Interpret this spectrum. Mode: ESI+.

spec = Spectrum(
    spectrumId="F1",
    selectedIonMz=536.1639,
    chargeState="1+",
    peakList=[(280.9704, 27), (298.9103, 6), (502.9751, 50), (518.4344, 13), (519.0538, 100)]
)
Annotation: Reads as siloxane background ion. A better scan would help confirm this. (p = 0.93). tR 1115 s.

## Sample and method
Acquired on: LTQ Velos ETD
Sample: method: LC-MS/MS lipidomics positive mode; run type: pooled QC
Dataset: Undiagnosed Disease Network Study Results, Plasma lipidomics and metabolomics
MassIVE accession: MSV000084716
